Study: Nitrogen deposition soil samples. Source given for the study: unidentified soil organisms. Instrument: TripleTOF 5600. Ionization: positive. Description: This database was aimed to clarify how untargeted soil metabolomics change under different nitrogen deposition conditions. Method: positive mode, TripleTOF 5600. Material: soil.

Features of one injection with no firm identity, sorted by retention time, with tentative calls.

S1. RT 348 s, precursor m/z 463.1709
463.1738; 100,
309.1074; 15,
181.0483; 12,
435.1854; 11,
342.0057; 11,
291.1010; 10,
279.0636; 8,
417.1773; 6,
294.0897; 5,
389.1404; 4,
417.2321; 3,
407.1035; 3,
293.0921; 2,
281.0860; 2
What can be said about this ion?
Best ion formula, uncertain: C25H28NaO7+. Another ion of the same compound would help confirm this. (p = 0.75).
Peaks:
  309.1074 C17H18NaO4+
  463.1738 C25H28NaO7+ (precursor)

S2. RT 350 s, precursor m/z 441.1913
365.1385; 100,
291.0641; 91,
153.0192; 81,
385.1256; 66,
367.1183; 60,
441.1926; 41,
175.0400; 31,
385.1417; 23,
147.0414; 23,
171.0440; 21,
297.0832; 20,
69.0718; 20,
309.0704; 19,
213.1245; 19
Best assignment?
Best ion formula, uncertain: C25H29O7+. (p = 0.79).
Peaks:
  153.0192 C7H5O4+
  171.0440 C11H7O2+
  175.0400 C10H7O3+
  365.1385 C22H21O5+ (loss of C3H8O2)
  367.1183 C21H19O6+ (loss of C4H10O)
  385.1256 C21H21O7+ (loss of C4H8)
  441.1926 C25H29O7+ (precursor)
Ranked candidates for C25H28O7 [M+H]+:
  Cathayanon I, CC(C)=CCc1cc(C2Oc3cc(O)cc(O)c3C(=O)C2O)c(O)c(CC=C(C)C)c1O (0.10)
  CC1(C)CCc2cc(C3CC(=O)c4c(O)cc(O)cc4O3)c3c(c2O1)OC(C)(C)C(O)C3 (0.08)
  CC(C)=CCc1cc(C2CC(=O)c3c(O)cc(O)cc3O2)cc2c1OC(C(C)(C)O)C2O (0.08)
  C=C(C)C(O)Cc1c(O)c(CC=C(C)C)c(O)c2c1OC(c1ccc(O)c(O)c1)CC2=O (0.03)
  other (0.71)

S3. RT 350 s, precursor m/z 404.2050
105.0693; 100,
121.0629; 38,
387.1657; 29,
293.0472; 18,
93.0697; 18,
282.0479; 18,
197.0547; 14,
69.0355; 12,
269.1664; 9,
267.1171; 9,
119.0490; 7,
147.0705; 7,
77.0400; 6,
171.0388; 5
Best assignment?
Best ion formula, uncertain: C22H30NO6+. Another ion of the same compound would help confirm this.

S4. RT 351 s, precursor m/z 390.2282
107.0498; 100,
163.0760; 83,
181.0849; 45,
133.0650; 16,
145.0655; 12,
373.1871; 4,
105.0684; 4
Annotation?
Ion C22H32NO5+, likely [M+NH4]+ of C22H28O5; structure open. Likely class: Benzene and substituted derivatives. (p = 0.89).
Peaks:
  107.0498 C7H7O+
  133.0650 C9H9O+
  145.0655 C10H9O+
  163.0760 C10H11O2+
  181.0849 C10H13O3+
Ranked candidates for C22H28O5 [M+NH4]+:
  CC(C)OCC(O)COc1ccc(Cc2ccc(OCC3CO3)cc2)cc1 (in silico) (0.16)
  other (0.84)

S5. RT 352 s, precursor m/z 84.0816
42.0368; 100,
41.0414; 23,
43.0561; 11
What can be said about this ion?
Best ion formula, uncertain: C5H10N+. Another ion of the same compound would help confirm this. Some main peaks are unassigned, so the spectrum may be mixed.

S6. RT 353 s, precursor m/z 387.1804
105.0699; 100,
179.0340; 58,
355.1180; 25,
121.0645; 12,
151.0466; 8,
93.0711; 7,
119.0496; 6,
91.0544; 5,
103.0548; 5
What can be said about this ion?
Ion C22H27O6+, likely [M+H]+ of C22H26O6; structure open. Likely class: Dioxanes. (p = 0.75).
Peaks:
  91.0544 C7H7+
  93.0711 C7H9+
  103.0548 C8H7+
  105.0699 C8H9+
  119.0496 C8H7O+
  121.0645 C8H9O+
  179.0340 C9H7O4+
Ranked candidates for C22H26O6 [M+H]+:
  Cc1ccc(C2OC3COC(c4ccc(C)cc4)OC3C(C(O)CO)O2)cc1 (0.43)
  Cc1cccc(C2OC3COC(c4cccc(C)c4)OC3C(C(O)CO)O2)c1 (0.09)
  Cc1ccc(C2OC3COC(c4ccccc4C)OC3C(C(O)CO)O2)cc1 (0.08)
  other (0.40)

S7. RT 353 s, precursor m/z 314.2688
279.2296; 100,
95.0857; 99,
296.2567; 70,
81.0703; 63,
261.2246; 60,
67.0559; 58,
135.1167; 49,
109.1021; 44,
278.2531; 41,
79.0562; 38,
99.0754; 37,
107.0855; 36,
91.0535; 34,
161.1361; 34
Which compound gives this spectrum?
The ion is C18H36NO3+.

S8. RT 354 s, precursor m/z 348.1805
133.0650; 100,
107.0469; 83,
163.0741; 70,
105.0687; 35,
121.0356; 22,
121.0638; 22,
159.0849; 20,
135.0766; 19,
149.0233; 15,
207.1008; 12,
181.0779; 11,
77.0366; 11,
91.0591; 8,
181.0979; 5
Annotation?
Ion C19H26NO5+, likely [M+NH4]+ of C19H22O5; structure open. This scan alone may not settle the call. (p = 0.80).
Peaks:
  105.0687 C8H9+
  121.0638 C8H9O+
  133.0650 C9H9O+
  149.0233 C8H5O3+
  163.0741 C10H11O2+
  207.1008 C12H15O3+
Ranked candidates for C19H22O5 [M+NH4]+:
  OCC(O)COc1ccc(Cc2ccc(OCC3CO3)cc2)cc1 (0.12)
  other (0.88)

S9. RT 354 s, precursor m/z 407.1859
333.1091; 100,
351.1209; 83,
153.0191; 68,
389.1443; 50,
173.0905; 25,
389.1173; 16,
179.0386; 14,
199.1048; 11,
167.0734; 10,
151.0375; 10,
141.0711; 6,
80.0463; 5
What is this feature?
Ion C25H27O5+, likely [M+H]+ of C25H26O5; structure open.

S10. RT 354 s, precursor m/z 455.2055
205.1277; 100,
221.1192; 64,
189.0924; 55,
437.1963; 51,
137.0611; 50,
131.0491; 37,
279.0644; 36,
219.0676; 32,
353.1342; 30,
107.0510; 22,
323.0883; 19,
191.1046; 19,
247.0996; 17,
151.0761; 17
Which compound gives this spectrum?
Best ion formula, uncertain: C24H32NaO7+. This scan alone may not settle the call. (p = 0.69).
Peaks:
  131.0491 C9H7O+
  137.0611 C8H9O2+
  151.0761 C9H11O2+
  189.0924 C12H13O2+
  191.1046 C10H16NaO2+
  219.0676 C12H11O4+
  221.1192 C13H17O3+
  279.0644 C15H12NaO4+
  323.0883 C17H16NaO5+
  353.1342 C19H22NaO5+
  437.1963 C24H30NaO6+ (loss of H2O)

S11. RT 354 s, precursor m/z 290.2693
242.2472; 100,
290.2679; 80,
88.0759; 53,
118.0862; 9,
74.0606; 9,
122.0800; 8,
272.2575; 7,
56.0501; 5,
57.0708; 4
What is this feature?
Best ion formula, uncertain: C16H36NO3+. (p = 0.50).
Peaks:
  56.0501 C3H6N+
  57.0708 C4H9+
  74.0606 C3H8NO+
  88.0759 C4H10NO+
  118.0862 C5H12NO2+
  122.0800 C4H12NO3+
  242.2472 C15H32NO+ (loss of CH4O2)
  272.2575 C16H34NO2+ (loss of H2O)
  290.2679 C16H36NO3+ (precursor)
Ranked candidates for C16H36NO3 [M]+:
  dodecyl-hydroxy-bis(2-hydroxyethyl)azanium, CCCCCCCCCCCC[N+](O)(CCO)CCO (0.43)
  other (0.57)

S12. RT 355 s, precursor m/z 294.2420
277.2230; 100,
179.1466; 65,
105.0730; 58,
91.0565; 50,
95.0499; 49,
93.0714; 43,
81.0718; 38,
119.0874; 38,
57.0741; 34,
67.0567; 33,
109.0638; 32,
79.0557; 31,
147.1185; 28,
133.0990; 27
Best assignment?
Fragments with one fitting formula: 93.0714 C7H9+, 79.0557 C6H7+.

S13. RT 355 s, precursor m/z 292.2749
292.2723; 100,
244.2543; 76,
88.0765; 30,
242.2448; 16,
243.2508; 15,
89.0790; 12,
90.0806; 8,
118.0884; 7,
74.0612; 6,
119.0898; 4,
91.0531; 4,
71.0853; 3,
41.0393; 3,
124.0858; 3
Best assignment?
Fragments with one fitting formula: 88.0765 C4H10NO+, 74.0612 C3H8NO+.

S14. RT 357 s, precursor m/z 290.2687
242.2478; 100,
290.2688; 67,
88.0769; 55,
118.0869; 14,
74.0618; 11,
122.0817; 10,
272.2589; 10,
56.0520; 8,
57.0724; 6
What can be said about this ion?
Best ion formula, uncertain: C16H36NO3+. (p = 0.50).
Peaks:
  74.0618 C3H8NO+
  88.0769 C4H10NO+
  118.0869 C5H12NO2+
  122.0817 C4H12NO3+
  242.2478 C15H32NO+ (loss of CH4O2)
  272.2589 C16H34NO2+ (loss of H2O)
  290.2688 C16H36NO3+ (precursor)
Ranked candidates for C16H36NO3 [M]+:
  dodecyl-hydroxy-bis(2-hydroxyethyl)azanium, CCCCCCCCCCCC[N+](O)(CCO)CCO (0.43)
  other (0.57)

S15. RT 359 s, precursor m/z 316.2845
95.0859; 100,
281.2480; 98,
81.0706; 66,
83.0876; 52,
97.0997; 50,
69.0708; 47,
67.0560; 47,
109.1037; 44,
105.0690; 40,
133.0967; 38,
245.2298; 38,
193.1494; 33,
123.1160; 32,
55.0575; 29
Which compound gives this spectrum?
Ion C18H38NO3+, likely [M+NH4]+ of C18H34O3; structure open. (p = 0.90).
Peaks:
  69.0708 C5H9+
  81.0706 C6H9+
  95.0859 C7H11+
  105.0690 C8H9+
  123.1160 C9H15+
  281.2480 C18H33O2+ (loss of H2O + NH3)

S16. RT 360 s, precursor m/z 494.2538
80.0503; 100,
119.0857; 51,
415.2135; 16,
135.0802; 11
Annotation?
Fragments with one fitting formula: 80.0503 C5H6N+. Ranked ion formulas (unconfirmed): C29H36NO6+, score 0.36.

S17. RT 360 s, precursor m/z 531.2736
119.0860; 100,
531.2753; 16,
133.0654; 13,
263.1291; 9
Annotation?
Fragments with one fitting formula: 119.0860 C9H11+. Ranked ion formulas (unconfirmed): C33H39O6+, score 0.37; C26H44O9P+, score 0.24.

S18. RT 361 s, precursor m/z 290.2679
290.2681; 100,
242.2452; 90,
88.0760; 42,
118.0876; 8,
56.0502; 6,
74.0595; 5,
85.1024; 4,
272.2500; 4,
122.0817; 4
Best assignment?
Best ion formula, uncertain: C16H36NO3+.

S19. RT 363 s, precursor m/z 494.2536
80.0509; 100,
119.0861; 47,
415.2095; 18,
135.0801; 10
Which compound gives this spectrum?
Fragments with one fitting formula: 119.0861 C9H11+, 80.0509 C5H6N+. Ranked ion formulas (unconfirmed): C29H36NO6+, score 0.37.

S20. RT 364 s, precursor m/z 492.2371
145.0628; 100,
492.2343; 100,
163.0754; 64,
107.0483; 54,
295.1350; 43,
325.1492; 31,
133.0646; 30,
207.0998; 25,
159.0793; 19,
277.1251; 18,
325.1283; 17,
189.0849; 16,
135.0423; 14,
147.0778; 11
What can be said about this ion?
The ion is C29H34NO6+. (p = 0.99).
Peaks:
  107.0483 C7H7O+
  133.0646 C9H9O+
  159.0793 C11H11O+
  163.0754 C10H11O2+
  277.1251 C19H17O2+
  295.1350 C19H19O3+
  492.2343 C29H34NO6+ (precursor)

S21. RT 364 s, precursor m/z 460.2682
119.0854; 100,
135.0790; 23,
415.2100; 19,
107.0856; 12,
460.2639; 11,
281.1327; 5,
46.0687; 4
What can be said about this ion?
Neutral losses: C2H7N to 415.2100. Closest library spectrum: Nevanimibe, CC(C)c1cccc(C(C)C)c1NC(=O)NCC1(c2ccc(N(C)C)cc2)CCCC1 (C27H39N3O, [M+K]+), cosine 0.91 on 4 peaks; too weak to name it.

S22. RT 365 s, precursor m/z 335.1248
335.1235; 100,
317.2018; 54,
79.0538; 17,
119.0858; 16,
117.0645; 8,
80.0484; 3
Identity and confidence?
Best ion formula, uncertain: C19H20NaO4+. This scan alone may not settle the call.

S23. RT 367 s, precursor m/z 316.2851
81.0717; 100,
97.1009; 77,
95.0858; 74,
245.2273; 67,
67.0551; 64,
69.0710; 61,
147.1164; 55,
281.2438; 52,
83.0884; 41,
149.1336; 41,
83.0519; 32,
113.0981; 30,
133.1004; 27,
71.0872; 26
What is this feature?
Ion C18H38NO3+, likely [M+NH4]+ of C18H34O3; structure open. (p = 0.76).
Peaks:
  67.0551 C5H7+
  69.0710 C5H9+
  71.0872 C5H11+
  95.0858 C7H11+
  97.1009 C7H13+
  133.1004 C10H13+
  147.1164 C11H15+
  149.1336 C11H17+
  245.2273 C18H29+ (loss of H9NO3)
Ranked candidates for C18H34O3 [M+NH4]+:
  FA 18:1+1O, CCCCCCCCC1OC1CCCCCCCC(=O)O (0.30)
  10-Oxooctadecanoic acid, CCCCCCCCC(=O)CCCCCCCCC(=O)O (0.09)
  other (0.61)

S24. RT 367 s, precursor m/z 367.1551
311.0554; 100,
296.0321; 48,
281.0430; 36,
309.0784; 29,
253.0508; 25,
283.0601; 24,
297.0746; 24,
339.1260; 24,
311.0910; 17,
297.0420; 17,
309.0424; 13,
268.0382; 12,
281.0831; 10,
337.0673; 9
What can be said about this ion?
Best ion formula, uncertain: C22H23O5+. (p = 0.81).
Peaks:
  253.0508 C15H9O4+
  281.0430 C16H9O5+ (loss of C6H14)
  281.0831 C17H13O4+ (loss of C5H10O)
  283.0601 C16H11O5+ (loss of C6H12)
  297.0746 C17H13O5+ (loss of C5H10)
  309.0784 C18H13O5+ (loss of C4H10)
  311.0910 C18H15O5+ (loss of C4H8)
  339.1260 C20H19O5+ (loss of C2H4)

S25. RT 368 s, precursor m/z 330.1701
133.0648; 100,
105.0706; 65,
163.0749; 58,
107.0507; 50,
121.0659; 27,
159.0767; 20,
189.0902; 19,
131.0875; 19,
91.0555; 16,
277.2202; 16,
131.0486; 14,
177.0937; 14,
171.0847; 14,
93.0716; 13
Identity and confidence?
[M+NH4]+ of C19H20O4; a weak lead is c1cc(OCC2CO2)ccc1Cc1ccc(OCC2CO2)cc1 or something close to it. Likely class: Benzene and substituted derivatives. (p = 0.56).
Peaks:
  91.0555 C7H7+
  93.0716 C7H9+
  105.0706 C8H9+
  107.0507 C7H7O+
  121.0659 C8H9O+
  131.0486 C9H7O+
  133.0648 C9H9O+
  163.0749 C10H11O2+
  189.0902 C12H13O2+
Ranked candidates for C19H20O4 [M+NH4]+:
  c1cc(OCC2CO2)ccc1Cc1ccc(OCC2CO2)cc1 (0.30)
  c1ccc(OCC2CO2)c(Cc2ccccc2OCC2CO2)c1 (0.12)
  c1ccc(OCC2CO2)c(Cc2ccc(OCC3CO3)cc2)c1 (0.07)
  other (0.51)

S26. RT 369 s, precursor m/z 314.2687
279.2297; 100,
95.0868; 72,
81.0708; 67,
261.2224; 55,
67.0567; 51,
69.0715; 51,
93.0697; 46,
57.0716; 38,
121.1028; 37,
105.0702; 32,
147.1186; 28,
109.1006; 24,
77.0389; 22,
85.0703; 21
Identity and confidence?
Ion C18H36NO3+, likely [M+NH4]+ of C18H32O3; structure open. (p = 0.85).
Peaks:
  69.0715 C5H9+
  77.0389 C6H5+
  81.0708 C6H9+
  93.0697 C7H9+
  95.0868 C7H11+
  105.0702 C8H9+
  109.1006 C8H13+
  121.1028 C9H13+
  147.1186 C11H15+
  261.2224 C18H29O+ (loss of 2 H2O + NH3)
  279.2297 C18H31O2+ (loss of H2O + NH3)

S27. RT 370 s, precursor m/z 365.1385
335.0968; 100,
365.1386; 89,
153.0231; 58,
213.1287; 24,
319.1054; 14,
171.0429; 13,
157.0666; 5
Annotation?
Best ion formula, uncertain: C22H21O5+. Another ion of the same compound would help confirm this.

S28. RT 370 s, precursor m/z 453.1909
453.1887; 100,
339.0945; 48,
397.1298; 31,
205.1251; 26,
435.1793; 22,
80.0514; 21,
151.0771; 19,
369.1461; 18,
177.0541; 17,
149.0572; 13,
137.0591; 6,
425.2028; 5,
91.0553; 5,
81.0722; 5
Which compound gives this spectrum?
Ion C24H30NaO7+, likely [M+Na]+ of C24H30O7; structure open. Another ion of the same compound would help confirm this. (p = 0.84).
Peaks:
  91.0553 C7H7+
  149.0572 C7H10NaO2+
  151.0771 C9H11O2+
  397.1298 C20H22NaO7+ (loss of C4H8)
  435.1793 C24H28NaO6+ (loss of H2O)
  453.1887 C24H30NaO7+ (precursor)

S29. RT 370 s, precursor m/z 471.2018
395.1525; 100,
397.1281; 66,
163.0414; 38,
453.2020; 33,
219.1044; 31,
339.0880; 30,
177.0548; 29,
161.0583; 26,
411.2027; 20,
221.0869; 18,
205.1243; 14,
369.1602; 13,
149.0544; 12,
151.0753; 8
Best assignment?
Ion C26H31O8+, likely [M+H]+ of C26H30O8; structure open. This scan alone may not settle the call. (p = 0.80).
Peaks:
  151.0753 C9H11O2+
  177.0548 C10H9O3+
  205.1243 C13H17O2+
  339.0880 C19H15O6+
  395.1525 C23H23O6+ (loss of C3H8O2)
  397.1281 C22H21O7+ (loss of C4H10O)
